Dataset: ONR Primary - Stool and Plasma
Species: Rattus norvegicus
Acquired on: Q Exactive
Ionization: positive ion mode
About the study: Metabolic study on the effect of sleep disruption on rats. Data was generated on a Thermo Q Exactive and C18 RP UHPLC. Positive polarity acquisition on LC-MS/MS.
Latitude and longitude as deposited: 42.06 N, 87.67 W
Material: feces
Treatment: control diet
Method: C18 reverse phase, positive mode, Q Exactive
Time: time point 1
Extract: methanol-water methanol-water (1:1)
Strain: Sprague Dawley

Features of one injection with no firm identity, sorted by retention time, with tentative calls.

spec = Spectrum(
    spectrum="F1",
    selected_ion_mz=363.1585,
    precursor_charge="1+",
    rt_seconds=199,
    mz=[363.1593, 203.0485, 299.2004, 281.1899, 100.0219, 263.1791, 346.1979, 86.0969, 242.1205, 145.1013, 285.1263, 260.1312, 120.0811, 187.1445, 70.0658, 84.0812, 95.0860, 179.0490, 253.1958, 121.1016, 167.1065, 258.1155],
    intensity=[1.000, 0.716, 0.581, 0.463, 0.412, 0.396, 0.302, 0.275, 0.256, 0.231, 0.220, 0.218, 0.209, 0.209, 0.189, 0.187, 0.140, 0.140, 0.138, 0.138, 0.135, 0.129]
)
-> Best ion formula, uncertain: C15H27N2O6S+. (p = 0.59).
Chance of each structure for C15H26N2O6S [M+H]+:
- CC1CCC2C(C)C(NS(N)(=O)=O)OC3OC4(C)CCC1C32OO4, p=0.40
- not listed, p=0.60

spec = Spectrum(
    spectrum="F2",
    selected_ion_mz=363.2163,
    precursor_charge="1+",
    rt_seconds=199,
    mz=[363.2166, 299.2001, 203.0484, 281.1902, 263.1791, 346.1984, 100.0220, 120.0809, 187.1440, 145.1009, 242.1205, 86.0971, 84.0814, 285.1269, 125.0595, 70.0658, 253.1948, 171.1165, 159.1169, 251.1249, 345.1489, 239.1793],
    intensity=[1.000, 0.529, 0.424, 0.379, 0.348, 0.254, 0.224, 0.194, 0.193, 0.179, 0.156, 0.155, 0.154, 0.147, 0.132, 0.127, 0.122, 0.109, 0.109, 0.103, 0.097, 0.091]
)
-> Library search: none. No formula scored well. Precursor loses CH2O2 + H2O to 299.2001. Small ions: 145.1009 C11H13+, 120.0809 C8H10N+, 86.0971 C5H12N+.

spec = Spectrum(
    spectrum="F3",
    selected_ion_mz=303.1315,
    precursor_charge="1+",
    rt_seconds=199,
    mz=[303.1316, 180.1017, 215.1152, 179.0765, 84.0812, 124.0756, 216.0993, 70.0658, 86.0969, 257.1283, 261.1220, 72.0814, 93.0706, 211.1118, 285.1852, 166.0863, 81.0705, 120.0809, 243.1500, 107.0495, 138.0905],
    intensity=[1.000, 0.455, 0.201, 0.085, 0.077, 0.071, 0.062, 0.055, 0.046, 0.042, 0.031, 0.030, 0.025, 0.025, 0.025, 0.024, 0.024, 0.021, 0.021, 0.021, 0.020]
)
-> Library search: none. No formula scored well. Small ions: 124.0756 C7H10NO+, 84.0812 C5H10N+, 70.0658 C4H8N+.

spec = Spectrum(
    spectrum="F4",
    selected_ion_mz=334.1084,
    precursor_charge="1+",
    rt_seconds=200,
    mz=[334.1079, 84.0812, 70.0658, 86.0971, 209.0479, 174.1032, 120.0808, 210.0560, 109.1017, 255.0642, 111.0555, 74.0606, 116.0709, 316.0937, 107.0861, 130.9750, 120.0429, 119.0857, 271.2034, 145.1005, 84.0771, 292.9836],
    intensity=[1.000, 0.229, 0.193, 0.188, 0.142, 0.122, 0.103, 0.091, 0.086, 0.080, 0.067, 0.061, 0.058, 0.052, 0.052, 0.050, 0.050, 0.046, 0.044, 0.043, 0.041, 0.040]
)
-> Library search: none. No formula scored well. Small ions: 86.0971 C5H12N+, 84.0812 C5H10N+, 70.0658 C4H8N+.

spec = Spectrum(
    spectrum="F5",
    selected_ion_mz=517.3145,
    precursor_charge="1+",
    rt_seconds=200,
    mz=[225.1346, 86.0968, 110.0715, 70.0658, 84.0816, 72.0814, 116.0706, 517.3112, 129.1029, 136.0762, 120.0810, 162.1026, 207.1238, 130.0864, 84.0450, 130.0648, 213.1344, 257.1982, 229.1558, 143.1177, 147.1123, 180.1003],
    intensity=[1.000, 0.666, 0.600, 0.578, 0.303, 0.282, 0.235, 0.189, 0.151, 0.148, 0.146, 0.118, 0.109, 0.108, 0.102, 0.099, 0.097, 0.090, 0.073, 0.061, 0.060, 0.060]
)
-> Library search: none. No formula scored well. Small ions: 110.0715 C5H8N3+, 86.0968 C5H12N+, 70.0658 C4H8N+.

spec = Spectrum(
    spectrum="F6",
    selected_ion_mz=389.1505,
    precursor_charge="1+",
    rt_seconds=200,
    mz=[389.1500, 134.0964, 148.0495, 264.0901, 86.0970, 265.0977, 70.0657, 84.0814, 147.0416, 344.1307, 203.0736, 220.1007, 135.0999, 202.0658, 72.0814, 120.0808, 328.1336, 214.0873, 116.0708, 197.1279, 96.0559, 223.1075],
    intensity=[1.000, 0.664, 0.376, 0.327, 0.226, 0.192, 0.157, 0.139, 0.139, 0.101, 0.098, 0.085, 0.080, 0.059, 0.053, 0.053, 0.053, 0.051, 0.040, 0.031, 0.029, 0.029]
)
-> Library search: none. No formula scored well. Precursor loses CH3NO to 344.1307. Small ions: 134.0964 C9H12N+, 86.0970 C5H12N+, 70.0657 C4H8N+.

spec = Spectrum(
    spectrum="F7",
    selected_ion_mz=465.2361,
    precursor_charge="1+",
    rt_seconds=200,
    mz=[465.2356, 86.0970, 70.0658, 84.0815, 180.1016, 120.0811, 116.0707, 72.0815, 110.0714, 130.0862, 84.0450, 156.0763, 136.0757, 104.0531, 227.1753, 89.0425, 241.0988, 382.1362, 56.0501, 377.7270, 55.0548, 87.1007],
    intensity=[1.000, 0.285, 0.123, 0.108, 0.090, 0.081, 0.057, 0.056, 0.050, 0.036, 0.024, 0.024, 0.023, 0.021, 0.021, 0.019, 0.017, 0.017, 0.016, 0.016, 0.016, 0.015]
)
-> Best ion formula, uncertain: C25H34N2NaO5+. This ion alone may not settle the call. (p = 0.72)

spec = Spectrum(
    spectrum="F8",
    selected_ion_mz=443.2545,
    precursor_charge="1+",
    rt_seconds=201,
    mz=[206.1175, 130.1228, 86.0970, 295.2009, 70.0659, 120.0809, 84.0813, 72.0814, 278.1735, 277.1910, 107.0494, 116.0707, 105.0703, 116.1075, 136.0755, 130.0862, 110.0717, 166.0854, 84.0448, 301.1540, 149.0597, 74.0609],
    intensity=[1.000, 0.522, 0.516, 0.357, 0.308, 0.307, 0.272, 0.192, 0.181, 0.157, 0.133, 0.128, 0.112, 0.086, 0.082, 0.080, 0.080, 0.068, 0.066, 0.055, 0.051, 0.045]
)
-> C25H35N2O5+; most likely C25H34N2O5 as [M+H]+. No structure assigned. This scan alone may not settle the call. (p = 0.73).
Chance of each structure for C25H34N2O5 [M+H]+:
- O=C(CCc1ccc(O)cc1)NCCCN(CCCCO)C(=O)CCc1ccc(O)cc1 (in silico), p=0.13
- not listed, p=0.87

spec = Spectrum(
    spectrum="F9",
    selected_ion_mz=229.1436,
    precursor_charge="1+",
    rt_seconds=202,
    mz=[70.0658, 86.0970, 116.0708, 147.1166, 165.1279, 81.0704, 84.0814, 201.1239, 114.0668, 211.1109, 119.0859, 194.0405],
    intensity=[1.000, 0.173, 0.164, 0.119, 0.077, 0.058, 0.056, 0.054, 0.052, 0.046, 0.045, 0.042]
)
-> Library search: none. Ranked ion formulas (unconfirmed): C13H17N4+, score 0.09. Small ions: 165.1279 C11H17O+, 86.0970 C5H12N+, 70.0658 C4H8N+.

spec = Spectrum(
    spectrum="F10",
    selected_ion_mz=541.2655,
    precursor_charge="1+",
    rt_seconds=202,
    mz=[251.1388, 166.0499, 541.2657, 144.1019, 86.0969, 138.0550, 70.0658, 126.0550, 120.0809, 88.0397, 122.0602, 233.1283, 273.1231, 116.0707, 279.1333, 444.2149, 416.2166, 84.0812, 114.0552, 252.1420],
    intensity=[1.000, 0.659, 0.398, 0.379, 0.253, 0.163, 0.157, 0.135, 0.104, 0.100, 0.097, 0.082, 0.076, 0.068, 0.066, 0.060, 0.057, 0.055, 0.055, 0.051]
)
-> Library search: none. No formula scored well. Small ions: 144.1019 C7H14NO2+, 138.0550 C7H8NO2+, 86.0969 C5H12N+.

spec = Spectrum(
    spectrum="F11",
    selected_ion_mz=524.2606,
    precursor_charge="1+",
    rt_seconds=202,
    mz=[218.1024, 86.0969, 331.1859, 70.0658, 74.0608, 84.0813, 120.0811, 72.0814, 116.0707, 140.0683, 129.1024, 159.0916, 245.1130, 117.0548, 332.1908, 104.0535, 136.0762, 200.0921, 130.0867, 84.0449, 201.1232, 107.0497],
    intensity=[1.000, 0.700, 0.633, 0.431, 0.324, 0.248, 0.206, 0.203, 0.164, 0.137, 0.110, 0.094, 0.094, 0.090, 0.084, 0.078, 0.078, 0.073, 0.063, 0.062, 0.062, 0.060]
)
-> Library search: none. No formula scored well. Small ions: 86.0969 C5H12N+, 84.0813 C5H10N+, 70.0658 C4H8N+.

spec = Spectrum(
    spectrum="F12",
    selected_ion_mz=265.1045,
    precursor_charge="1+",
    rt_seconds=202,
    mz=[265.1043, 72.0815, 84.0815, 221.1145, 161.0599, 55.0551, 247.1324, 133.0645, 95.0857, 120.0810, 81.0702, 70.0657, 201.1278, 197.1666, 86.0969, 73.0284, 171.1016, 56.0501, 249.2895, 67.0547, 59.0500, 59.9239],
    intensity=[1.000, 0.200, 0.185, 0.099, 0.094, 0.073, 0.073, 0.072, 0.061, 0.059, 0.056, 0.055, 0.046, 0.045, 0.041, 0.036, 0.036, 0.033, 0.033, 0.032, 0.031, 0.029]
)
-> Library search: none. No formula scored well. Precursor loses CO2 to 221.1145. Small ions: 120.0810 C8H10N+, 95.0857 C7H11+, 81.0702 C6H9+.

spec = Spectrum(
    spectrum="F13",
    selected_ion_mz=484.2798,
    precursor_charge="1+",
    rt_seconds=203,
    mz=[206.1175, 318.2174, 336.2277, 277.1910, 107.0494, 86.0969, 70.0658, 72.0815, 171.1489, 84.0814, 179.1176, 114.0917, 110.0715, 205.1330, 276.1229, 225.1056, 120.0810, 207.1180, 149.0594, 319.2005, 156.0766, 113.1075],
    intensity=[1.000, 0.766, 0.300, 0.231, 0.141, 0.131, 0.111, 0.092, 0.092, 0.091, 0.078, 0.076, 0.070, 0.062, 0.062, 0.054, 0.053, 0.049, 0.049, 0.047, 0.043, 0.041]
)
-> Tentatively CC(=O)NCCCCN(CCCNC(=O)CCc1ccc(O)cc1)C(=O)CCc1ccc(O)cc1 (C27H37N3O5, [M+H]+). (p = 0.64).
Chance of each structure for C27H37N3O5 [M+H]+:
- CC(=O)NCCCCN(CCCNC(=O)CCc1ccc(O)cc1)C(=O)CCc1ccc(O)cc1, p=0.64
- not listed, p=0.36

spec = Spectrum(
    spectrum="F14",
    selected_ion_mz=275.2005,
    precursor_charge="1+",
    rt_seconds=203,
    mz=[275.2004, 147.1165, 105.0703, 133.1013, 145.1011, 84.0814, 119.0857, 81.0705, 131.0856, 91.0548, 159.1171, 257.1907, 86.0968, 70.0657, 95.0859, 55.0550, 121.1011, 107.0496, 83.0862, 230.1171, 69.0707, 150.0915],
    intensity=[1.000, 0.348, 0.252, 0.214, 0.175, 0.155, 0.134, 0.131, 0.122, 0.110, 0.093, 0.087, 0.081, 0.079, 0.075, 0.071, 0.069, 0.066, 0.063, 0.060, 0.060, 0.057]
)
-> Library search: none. No formula scored well. Precursor loses H2O to 257.1907. Small ions: 147.1165 C11H15+, 133.1013 C10H13+, 105.0703 C8H9+.

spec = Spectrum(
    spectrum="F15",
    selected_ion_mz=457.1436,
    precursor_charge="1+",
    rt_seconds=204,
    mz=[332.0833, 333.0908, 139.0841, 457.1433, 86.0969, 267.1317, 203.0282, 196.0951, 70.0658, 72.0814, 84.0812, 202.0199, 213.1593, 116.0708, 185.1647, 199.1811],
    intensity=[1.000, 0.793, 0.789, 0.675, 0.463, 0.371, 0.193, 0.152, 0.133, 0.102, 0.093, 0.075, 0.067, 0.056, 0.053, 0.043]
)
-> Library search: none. No formula scored well. Small ions: 86.0969 C5H12N+, 72.0814 C4H10N+, 70.0658 C4H8N+.

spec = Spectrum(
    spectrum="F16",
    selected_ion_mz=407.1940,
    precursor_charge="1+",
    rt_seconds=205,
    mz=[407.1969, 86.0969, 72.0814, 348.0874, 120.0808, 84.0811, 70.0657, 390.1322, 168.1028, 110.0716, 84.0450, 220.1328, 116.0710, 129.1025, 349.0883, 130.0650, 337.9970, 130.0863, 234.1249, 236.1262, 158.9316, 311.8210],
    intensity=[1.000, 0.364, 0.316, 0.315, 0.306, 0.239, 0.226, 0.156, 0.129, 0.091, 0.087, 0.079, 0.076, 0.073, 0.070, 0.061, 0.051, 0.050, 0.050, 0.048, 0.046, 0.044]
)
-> C22H28N2NaO4+; most likely C22H28N2O4 as [M+Na]+. No structure assigned. This ion alone may not settle the call. (p = 0.86)

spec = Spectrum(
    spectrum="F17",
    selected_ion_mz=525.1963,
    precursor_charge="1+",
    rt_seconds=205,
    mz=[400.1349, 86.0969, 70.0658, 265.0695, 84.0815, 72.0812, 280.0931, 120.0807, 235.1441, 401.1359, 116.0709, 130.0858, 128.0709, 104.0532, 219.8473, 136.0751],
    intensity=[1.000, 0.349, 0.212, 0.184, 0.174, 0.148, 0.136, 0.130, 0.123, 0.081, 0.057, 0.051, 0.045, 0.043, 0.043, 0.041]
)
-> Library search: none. No formula scored well. Small ions: 86.0969 C5H12N+, 84.0815 C5H10N+, 70.0658 C4H8N+.

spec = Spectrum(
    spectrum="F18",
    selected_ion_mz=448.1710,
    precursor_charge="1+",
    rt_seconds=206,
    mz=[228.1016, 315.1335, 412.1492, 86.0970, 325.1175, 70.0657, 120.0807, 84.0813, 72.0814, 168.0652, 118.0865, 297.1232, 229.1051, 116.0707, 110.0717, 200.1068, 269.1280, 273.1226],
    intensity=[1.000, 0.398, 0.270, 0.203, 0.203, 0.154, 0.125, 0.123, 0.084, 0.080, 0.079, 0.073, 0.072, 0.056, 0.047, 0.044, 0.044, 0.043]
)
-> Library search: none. No formula scored well. Small ions: 120.0807 C8H10N+, 86.0970 C5H12N+, 70.0657 C4H8N+.

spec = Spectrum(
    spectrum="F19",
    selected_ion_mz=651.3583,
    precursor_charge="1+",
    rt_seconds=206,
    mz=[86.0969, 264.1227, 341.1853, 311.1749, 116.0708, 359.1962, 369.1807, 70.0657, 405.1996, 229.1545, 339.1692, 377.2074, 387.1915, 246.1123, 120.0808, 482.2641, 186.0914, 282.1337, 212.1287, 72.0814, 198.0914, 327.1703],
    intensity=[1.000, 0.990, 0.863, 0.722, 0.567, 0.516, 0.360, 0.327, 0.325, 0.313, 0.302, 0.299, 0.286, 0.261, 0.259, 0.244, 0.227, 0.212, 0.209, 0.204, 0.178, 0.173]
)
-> C32H51N4O10+; most likely C32H50N4O10 as [M+H]+. No structure assigned. (p = 0.87)

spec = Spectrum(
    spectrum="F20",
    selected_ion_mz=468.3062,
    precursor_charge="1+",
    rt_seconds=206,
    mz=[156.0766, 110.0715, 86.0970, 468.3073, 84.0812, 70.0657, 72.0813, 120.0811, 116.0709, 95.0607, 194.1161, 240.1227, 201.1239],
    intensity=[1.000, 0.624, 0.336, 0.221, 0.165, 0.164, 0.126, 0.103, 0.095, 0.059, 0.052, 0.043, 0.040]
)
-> C24H42N3O6+; most likely C24H41N3O6 as [M+H]+. No structure assigned. Class: Carboxylic acids and derivatives. This scan alone may not settle the call. (p = 0.88)

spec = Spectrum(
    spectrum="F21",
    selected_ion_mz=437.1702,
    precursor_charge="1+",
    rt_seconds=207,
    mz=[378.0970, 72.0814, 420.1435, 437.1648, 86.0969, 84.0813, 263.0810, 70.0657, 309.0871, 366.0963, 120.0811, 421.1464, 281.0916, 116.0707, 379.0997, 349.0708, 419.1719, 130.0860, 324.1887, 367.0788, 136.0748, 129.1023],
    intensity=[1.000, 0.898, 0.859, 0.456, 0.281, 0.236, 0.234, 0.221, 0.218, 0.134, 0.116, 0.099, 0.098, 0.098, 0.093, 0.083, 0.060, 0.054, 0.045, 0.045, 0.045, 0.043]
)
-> Best ion formula, uncertain: C24H25N2O6+. (p = 0.82)

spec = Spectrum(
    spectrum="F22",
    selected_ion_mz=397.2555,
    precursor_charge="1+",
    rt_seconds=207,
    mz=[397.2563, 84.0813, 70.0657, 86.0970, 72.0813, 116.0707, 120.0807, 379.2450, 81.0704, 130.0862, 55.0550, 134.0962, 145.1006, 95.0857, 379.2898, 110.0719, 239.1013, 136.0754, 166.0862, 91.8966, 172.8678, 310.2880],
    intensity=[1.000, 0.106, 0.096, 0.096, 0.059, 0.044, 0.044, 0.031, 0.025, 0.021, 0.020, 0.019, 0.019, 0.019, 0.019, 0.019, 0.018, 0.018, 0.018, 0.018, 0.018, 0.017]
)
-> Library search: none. No formula scored well. Precursor loses H2O to 379.2450. Small ions: 86.0970 C5H12N+, 84.0813 C5H10N+, 70.0657 C4H8N+.
